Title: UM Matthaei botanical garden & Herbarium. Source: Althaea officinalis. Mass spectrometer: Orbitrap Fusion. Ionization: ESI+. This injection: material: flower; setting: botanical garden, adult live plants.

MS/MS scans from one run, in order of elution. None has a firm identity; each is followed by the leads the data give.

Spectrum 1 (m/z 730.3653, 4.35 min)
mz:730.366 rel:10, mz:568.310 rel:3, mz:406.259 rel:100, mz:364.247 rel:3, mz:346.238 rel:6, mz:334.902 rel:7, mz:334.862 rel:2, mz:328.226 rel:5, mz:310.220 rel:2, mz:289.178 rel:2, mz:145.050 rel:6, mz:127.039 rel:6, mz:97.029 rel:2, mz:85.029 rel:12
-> Tentative composition C35H56NO15+. Confidence 0.73.
Peak formulas, by exact mass: m/z 85.029 C4H5O2+; m/z 127.039 C6H7O3+; m/z 145.050 C6H9O4+; m/z 328.226 C21H30NO2+; m/z 346.238 C21H32NO3+; m/z 406.259 C23H36NO5+; m/z 730.366 C35H56NO15+ precursor

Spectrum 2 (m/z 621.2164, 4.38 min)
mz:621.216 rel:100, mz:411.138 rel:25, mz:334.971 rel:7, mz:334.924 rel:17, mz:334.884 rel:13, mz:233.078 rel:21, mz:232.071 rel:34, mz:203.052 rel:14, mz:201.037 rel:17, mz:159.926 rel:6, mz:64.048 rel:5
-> Ion C28H38NaO14+, likely [M+Na]+ of C28H38O14; structure open. This scan alone may not settle the call. Confidence 0.77.
Peak formulas, by exact mass: m/z 201.037 C6H10NaO6+; m/z 203.052 C6H12NaO6+; m/z 232.071 C11H13NaO4+•; m/z 233.078 C11H14NaO4+; m/z 621.216 C28H38NaO14+ precursor

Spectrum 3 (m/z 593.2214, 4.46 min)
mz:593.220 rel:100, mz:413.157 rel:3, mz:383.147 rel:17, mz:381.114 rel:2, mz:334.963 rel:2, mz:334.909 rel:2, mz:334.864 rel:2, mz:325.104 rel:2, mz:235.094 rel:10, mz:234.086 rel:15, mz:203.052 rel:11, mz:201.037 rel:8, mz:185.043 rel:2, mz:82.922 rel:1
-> Tentatively Rourinoside, COc1cc(C(OC2OC(CO)C(O)C(O)C2O)C(CO)Oc2c(OC)cc(CCCO)cc2OC)ccc1O or a related isomer (C27H38O13, [M+Na]+). Confidence 0.52.
Possible structures for C27H38O13 [M+Na]+ (probability): Rourinoside, COc1cc(C(OC2OC(CO)C(O)C(O)C2O)C(CO)Oc2c(OC)cc(CCCO)cc2OC)ccc1O, p=0.42; none of these, p=0.58
Peak formulas, by exact mass: m/z 185.043 C6H10NaO5+; m/z 201.037 C6H10NaO6+; m/z 203.052 C6H12NaO6+; m/z 234.086 C11H15NaO4+•; m/z 235.094 C11H16NaO4+; m/z 325.104 C17H18NaO5+; m/z 381.114 C16H22NaO9+; m/z 383.147 C20H24NaO6+; m/z 413.157 C21H26NaO7+; m/z 593.220 C27H38NaO13+ precursor

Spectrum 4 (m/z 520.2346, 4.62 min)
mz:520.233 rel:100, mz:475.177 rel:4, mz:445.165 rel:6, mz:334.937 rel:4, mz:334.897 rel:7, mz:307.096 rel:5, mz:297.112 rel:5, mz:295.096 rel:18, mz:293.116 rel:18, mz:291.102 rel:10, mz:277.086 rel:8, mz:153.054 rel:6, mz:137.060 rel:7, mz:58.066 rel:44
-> Precursor loses C2H7N to 475.177. Low-mass fragments fit 58.066 C3H8N+. Candidate ion formulas, none certain: C30H34NO7+ 0.17. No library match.

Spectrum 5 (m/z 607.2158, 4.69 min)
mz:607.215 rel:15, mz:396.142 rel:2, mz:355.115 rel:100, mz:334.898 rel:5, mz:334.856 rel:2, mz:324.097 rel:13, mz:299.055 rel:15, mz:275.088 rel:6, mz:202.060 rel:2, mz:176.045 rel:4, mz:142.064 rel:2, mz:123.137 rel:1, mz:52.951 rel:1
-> Tentative composition C31H36NaO11+. This scan alone may not settle the call. Confidence 0.90.
Peak formulas, by exact mass: m/z 275.088 C13H16NaO5+; m/z 299.055 C16H11O6+; m/z 324.097 C17H17NaO5+•; m/z 355.115 C18H20NaO6+; m/z 607.215 C31H36NaO11+ precursor

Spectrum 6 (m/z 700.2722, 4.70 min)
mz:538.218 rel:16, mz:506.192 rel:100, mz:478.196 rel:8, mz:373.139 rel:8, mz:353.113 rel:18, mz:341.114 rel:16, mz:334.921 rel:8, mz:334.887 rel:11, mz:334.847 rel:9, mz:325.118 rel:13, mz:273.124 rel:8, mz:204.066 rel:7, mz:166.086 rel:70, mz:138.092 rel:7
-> Tentative composition C34H42N3O13+. Confidence 0.73.
Peak formulas, by exact mass: m/z 138.092 C8H12NO+; m/z 166.086 C9H12NO2+; m/z 204.066 C11H10NO3+; m/z 273.124 C15H17N2O3+; m/z 325.118 C18H17N2O4+; m/z 341.114 C18H17N2O5+; m/z 353.113 C19H17N2O5+; m/z 373.139 C19H21N2O6+; m/z 478.196 C26H28N3O6+; m/z 506.192 C27H28N3O7+; m/z 538.218 C28H32N3O8+

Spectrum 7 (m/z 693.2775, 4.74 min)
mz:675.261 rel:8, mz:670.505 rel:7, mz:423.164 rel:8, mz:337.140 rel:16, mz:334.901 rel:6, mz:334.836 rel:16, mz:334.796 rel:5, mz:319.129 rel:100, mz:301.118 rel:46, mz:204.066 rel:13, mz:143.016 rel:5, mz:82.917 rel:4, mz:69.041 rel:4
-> Ion C35H41N4O11+, likely [M+H]+ of C35H40N4O11; structure open. Confidence 0.72.
Possible structures for C35H40N4O11 [M+H]+ (probability): COC(=O)C1C(=O)c2c([nH]c(Cc3[nH]c(C=O)c(C)c3CCO)c2C)C1c1[nH]c(C=C2NC(=O)C(C(O)CO)=C2CO)c(C)c1CCC(=O)O (in silico), p=0.11; none of these, p=0.89
Peak formulas, by exact mass: m/z 204.066 C11H10NO3+; m/z 301.118 C16H17N2O4+; m/z 319.129 C16H19N2O5+; m/z 337.140 C16H21N2O6+

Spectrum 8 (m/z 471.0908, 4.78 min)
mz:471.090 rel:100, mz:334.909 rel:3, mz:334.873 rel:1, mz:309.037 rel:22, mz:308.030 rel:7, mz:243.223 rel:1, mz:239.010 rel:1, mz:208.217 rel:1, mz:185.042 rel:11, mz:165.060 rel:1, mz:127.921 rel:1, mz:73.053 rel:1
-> [M+Na]+ of C21H20O11; probably Kaempferol-3-O-glucoside, O=c1c(OC2OC(CO)C(O)C(O)C2O)c(-c2ccc(O)cc2)oc2cc(O)cc(O)c12 or a near isomer. Confidence 0.81.
Possible structures for C21H20O11 [M+Na]+ (probability): Kaempferol-3-O-glucoside, O=c1c(OC2OC(CO)C(O)C(O)C2O)c(-c2ccc(O)cc2)oc2cc(O)cc(O)c12, p=0.81; kaempferol 3-O-glucofuranoside, O=c1c(OC2OC(C(O)CO)C(O)C2O)c(-c2ccc(O)cc2)oc2cc(O)cc(O)c12, p=0.04; none of these, p=0.15
Peak formulas, by exact mass: m/z 185.042 C6H10NaO5+; m/z 308.030 C15H9NaO6+•; m/z 309.037 C15H10NaO6+; m/z 471.090 C21H20NaO11+ precursor

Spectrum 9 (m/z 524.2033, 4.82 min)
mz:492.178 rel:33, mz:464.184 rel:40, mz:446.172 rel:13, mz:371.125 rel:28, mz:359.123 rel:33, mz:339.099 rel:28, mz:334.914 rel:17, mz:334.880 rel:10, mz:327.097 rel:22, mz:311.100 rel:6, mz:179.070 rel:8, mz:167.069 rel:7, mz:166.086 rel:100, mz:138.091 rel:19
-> Ion C27H30N3O8+, likely [M+H]+ of C27H29N3O8; structure open. Confidence 0.80.
Peak formulas, by exact mass: m/z 138.091 C8H12NO+; m/z 166.086 C9H12NO2+; m/z 179.070 C10H11O3+; m/z 327.097 C17H15N2O5+; m/z 339.099 C18H15N2O5+; m/z 359.123 C18H19N2O6+; m/z 371.125 C19H19N2O6+; m/z 446.172 C25H24N3O5+ (C2H6O3 lost); m/z 492.178 C26H26N3O7+ (CH4O lost)

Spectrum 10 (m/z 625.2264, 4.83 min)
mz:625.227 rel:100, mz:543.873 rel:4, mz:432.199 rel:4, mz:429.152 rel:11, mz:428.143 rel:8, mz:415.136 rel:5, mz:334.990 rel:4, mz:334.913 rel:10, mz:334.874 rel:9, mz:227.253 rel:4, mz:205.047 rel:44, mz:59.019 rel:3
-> Tentative composition C31H38NaO12+. Confidence 0.67.
Peak formulas, by exact mass: m/z 205.047 C9H10NaO4+; m/z 415.136 C20H24NaO8+; m/z 428.143 C21H25NaO8+•; m/z 429.152 C21H26NaO8+; m/z 625.227 C31H38NaO12+ precursor

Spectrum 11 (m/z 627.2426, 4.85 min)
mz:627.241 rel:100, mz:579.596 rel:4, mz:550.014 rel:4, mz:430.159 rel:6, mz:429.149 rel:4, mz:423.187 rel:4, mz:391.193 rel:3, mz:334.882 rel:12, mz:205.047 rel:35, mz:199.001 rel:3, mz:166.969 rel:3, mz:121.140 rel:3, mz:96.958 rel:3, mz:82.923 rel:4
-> Tentatively COc1cc(C(O)C(CO)Oc2ccc(C(O)C(CO)Oc3c(OC)cc(CCCO)cc3OC)cc2OC)ccc1O or a related isomer (C31H40O12, [M+Na]+). This scan alone may not settle the call. Confidence 0.51.
Possible structures for C31H40O12 [M+Na]+ (probability): COc1cc(C(O)C(CO)Oc2ccc(C(O)C(CO)Oc3c(OC)cc(CCCO)cc3OC)cc2OC)ccc1O, p=0.33; none of these, p=0.67
Peak formulas, by exact mass: m/z 205.047 C9H10NaO4+; m/z 423.187 C18H31O11+; m/z 430.159 C21H27NaO8+•; m/z 627.241 C31H40NaO12+ precursor

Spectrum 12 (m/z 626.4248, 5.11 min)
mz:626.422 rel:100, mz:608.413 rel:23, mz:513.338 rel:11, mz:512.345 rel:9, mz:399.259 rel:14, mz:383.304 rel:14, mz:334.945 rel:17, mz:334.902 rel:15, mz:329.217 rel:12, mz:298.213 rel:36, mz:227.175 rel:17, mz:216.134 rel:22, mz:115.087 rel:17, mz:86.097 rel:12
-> Ion C30H56N7O7+, likely [M+H]+ of C30H55N7O7; structure open. Confidence 0.90.
Peak formulas, by exact mass: m/z 86.097 C5H12N+; m/z 115.087 C5H11N2O+; m/z 216.134 C9H18N3O3+; m/z 227.175 C12H23N2O2+; m/z 298.213 C15H28N3O3+; m/z 512.345 C25H46N5O6+; m/z 513.338 C24H45N6O6+; m/z 608.413 C30H54N7O6+ (H2O lost); m/z 626.422 C30H56N7O7+ precursor

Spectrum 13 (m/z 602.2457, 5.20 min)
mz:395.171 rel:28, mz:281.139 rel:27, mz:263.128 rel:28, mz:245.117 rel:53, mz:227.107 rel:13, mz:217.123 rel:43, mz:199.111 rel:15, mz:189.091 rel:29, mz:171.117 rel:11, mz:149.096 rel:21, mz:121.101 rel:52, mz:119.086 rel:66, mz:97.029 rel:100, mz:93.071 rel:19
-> Tentative composition C27H40NO14+. Confidence 0.77.
Peak formulas, by exact mass: m/z 93.071 C7H9+; m/z 97.029 C5H5O2+; m/z 119.086 C9H11+; m/z 121.101 C9H13+; m/z 149.096 C10H13O+; m/z 171.117 C13H15+; m/z 189.091 C12H13O2+; m/z 199.111 C14H15O+; m/z 217.123 C14H17O2+; m/z 227.107 C15H15O2+; m/z 245.117 C15H17O3+; m/z 263.128 C15H19O4+; m/z 281.139 C15H21O5+; m/z 395.171 C20H27O8+

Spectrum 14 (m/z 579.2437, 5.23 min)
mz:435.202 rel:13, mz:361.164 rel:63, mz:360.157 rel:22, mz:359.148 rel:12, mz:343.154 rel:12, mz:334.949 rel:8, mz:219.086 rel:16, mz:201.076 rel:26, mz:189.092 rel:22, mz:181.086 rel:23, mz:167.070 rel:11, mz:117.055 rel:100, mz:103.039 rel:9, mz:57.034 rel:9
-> Tentative composition C29H39O12+. Confidence 0.63.
Peak formulas, by exact mass: m/z 57.034 C3H5O+; m/z 103.039 C4H7O3+; m/z 117.055 C5H9O3+; m/z 167.070 C9H11O3+; m/z 181.086 C10H13O3+; m/z 189.092 C12H13O2+; m/z 201.076 C9H13O5+; m/z 219.086 C9H15O6+; m/z 343.154 C20H23O5+; m/z 359.148 C20H23O6+; m/z 360.157 C20H24O6+•; m/z 361.164 C20H25O6+; m/z 435.202 C23H31O8+

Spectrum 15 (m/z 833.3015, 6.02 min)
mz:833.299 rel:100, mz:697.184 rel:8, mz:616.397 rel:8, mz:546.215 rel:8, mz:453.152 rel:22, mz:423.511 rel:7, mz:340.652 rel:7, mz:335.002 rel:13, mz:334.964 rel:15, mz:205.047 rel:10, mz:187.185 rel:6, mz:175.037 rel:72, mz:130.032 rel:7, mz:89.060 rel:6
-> Ion C42H50NaO16+, likely [M+Na]+ of C42H50O16; structure open. This scan alone may not settle the call. Confidence 0.75.
Possible structures for C42H50O16 [M+Na]+ (probability): COc1cc(C(O)C(CO)Oc2c(OC)cc(C3OCC4C(c5cc(OC)c(OC(CO)C(O)c6ccc(O)c(OC)c6)c(OC)c5)OCC34)cc2OC)ccc1O, p=0.16; COc1cc(C(O)C(CO)Oc2ccc(C(O)C(CO)Oc3c(OC)cc(C4OCC5C(c6cc(OC)c(O)c(OC)c6)OCC45)cc3OC)cc2OC)ccc1O, p=0.04; COc1cc(C(O)C(CO)Oc2c(OC)cc(C(O)C(CO)Oc3c(OC)cc(C4Oc5c(OC)cc(C=CCO)cc5C4CO)cc3OC)cc2OC)ccc1O, p=0.03; COc1cc(C(O)C(CO)Oc2c(OC)cc(C3OCC4C(c5cc(OC)c(OC(CO)C(O)c6cccc(O)c6OC)c(OC)c5)OCC34)cc2OC)ccc1O, p=0.03; none of these, p=0.74
Peak formulas, by exact mass: m/z 89.060 C4H9O2+; m/z 175.037 C8H8NaO3+; m/z 205.047 C9H10NaO4+; m/z 453.152 C23H26NaO8+; m/z 833.299 C42H50NaO16+ precursor

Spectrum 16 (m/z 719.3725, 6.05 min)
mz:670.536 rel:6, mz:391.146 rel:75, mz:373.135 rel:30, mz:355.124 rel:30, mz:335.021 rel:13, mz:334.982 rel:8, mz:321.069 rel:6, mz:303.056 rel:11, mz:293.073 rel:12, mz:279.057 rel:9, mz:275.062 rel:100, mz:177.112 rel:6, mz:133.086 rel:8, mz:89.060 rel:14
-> Low-mass fragments fit 89.060 C4H9O2+. No formula scored well. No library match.

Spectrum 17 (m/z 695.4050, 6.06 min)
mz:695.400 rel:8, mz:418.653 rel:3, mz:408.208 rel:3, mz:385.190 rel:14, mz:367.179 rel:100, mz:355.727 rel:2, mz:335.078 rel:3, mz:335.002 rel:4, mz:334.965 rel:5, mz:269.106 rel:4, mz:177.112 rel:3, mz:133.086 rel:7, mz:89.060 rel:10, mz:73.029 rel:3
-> Low-mass fragments fit 133.086 C6H13O3+, 89.060 C4H9O2+. No formula scored well. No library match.

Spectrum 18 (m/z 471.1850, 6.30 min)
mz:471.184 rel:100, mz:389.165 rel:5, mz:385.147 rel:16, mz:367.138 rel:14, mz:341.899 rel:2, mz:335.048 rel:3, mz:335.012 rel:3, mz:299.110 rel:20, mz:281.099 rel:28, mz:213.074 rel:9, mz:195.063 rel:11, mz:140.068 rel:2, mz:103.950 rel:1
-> Likely CC(O)CC(=O)OC(C)CC(=O)OC(C)CC(=O)OC(C)CC(=O)OC(C)CC(=O)O (C20H32O11, [M+Na]+). Confidence 0.77.
Possible structures for C20H32O11 [M+Na]+ (probability): CC(O)CC(=O)OC(C)CC(=O)OC(C)CC(=O)OC(C)CC(=O)OC(C)CC(=O)O, p=0.77; none of these, p=0.23
Peak formulas, by exact mass: m/z 195.063 C8H12NaO4+; m/z 213.074 C8H14NaO5+; m/z 281.099 C12H18NaO6+; m/z 299.110 C12H20NaO7+; m/z 385.147 C16H26NaO9+ (C4H6O2 lost); m/z 471.184 C20H32NaO11+ precursor

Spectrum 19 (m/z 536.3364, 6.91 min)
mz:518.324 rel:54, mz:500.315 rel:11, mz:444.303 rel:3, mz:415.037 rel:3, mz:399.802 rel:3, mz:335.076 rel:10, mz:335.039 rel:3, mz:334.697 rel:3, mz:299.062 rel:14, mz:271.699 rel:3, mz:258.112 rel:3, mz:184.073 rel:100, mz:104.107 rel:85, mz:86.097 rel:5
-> Tentatively the lipid LPC 18:2;O (C26H50NO8P, [M+H]+). Confidence 0.92.
Peak formulas, by exact mass: m/z 86.097 C5H12N+; m/z 104.107 C5H14NO+; m/z 184.073 C5H15NO4P+; m/z 500.315 C26H47NO6P+ (2 H2O lost); m/z 518.324 C26H49NO7P+ (H2O lost)

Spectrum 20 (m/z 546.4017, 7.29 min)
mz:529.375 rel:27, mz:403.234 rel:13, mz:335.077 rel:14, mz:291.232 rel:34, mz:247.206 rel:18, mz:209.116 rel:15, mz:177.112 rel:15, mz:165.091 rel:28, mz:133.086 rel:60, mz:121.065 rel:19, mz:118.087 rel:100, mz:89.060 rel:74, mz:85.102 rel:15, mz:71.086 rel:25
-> Tentative composition C29H56NO8+. This scan alone may not settle the call. Confidence 0.87.
Peak formulas, by exact mass: m/z 71.086 C5H11+; m/z 85.102 C6H13+; m/z 121.065 C8H9O+; m/z 165.091 C10H13O2+; m/z 209.116 C12H17O3+; m/z 247.206 C17H27O+; m/z 291.232 C19H31O2+; m/z 403.234 C20H35O8+; m/z 529.375 C29H53O8+ (NH3 lost)

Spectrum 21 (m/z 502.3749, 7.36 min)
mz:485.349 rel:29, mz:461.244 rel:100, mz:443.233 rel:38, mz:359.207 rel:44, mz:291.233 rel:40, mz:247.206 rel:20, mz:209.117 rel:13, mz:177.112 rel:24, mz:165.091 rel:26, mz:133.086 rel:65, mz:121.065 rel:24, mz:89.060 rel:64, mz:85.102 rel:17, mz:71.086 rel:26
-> Ion formula C27H52NO7+; adduct and structure open. Class: Benzene and substituted derivatives. Confidence 0.97.
Peak formulas, by exact mass: m/z 71.086 C5H11+; m/z 85.102 C6H13+; m/z 121.065 C8H9O+; m/z 165.091 C10H13O2+; m/z 209.117 C12H17O3+; m/z 247.206 C17H27O+; m/z 359.207 C18H31O7+; m/z 485.349 C27H49O7+ (NH3 lost)

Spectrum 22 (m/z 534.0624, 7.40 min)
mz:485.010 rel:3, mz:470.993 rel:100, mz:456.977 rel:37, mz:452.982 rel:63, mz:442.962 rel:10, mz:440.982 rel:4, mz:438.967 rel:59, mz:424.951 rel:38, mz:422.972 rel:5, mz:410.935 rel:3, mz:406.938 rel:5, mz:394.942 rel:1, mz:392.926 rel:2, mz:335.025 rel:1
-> Likely inorganic or metal-containing ion. Confidence 0.80.

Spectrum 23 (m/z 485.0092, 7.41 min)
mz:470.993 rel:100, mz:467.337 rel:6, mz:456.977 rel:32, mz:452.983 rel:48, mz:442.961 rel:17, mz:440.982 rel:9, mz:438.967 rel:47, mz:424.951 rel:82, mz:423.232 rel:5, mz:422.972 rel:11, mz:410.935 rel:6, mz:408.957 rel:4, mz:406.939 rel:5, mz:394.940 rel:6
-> Likely inorganic or metal-containing ion. Confidence 0.80.

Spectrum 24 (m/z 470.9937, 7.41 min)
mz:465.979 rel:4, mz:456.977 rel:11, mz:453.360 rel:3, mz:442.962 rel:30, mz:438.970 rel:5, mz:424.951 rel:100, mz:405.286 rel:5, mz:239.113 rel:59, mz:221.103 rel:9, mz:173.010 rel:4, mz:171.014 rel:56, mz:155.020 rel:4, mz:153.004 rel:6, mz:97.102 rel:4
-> Precursor loses C2H4 to 442.962, C2H6O to 424.951. No formula scored well. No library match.

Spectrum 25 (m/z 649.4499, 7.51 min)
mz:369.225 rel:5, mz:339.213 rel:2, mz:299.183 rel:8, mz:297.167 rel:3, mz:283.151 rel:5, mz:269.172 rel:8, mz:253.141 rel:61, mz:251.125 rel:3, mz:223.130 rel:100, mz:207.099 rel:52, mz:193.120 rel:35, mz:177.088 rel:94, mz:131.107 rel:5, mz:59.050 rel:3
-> Low-mass fragments fit 131.107 C7H15O2+. Candidate ion formulas, none certain: C32H66NaO11+ 0.18. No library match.

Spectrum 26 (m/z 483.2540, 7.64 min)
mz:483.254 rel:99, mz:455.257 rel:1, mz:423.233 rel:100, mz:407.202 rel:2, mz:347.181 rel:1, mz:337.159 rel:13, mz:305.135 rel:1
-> Precursor loses C2H4O2 to 423.233. Candidate ion formulas, none certain: C32H35O4+ 0.60; C20H39N2O11+ 0.36. Top candidate: [M+H]+ of C32H34O4. Under C32H35O4+: fragment formulas: 423.233 C30H31O2+, 337.159 C25H21O+. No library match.

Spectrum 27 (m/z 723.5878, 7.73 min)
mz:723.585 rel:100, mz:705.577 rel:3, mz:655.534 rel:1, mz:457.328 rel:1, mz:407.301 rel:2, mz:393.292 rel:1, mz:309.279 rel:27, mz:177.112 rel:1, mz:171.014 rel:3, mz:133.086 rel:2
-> Precursor loses H2O to 705.577. Candidate ion formulas, none certain: C40H84O8P+ 0.66. Top candidate: [M+H]+ of C40H83O8P. Under C40H84O8P+: fragment formulas: 705.577 C40H82O7P+, 309.279 C20H37O2+. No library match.

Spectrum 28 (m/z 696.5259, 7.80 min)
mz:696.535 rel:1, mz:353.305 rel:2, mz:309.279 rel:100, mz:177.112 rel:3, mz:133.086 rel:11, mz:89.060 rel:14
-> Tentatively CCCCCCCCC=CCCCCCCCC(=O)OCCOCCOCCOCCOCCOCCOCCOCCOCCO or a related isomer (C36H70O11, [M+NH4]+). Class: Fatty Acyls. Confidence 0.64.
Possible structures for C36H70O11 [M+NH4]+ (probability): CCCCCCCCC=CCCCCCCCC(=O)OCCOCCOCCOCCOCCOCCOCCOCCOCCO, p=0.64; none of these, p=0.36
Peak formulas, by exact mass: m/z 89.060 C4H9O2+; m/z 133.086 C6H13O3+; m/z 309.279 C20H37O2+

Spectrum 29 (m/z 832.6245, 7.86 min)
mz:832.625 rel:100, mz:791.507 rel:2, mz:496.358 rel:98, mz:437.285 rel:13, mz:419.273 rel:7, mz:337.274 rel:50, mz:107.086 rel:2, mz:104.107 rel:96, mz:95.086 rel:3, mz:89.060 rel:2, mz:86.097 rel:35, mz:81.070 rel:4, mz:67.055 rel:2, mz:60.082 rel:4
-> Low-mass fragments fit 104.107 C5H14NO+, 86.097 C5H12N+. Commonly read as 104.107 (choline), though other structures fit. No formula scored well. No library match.
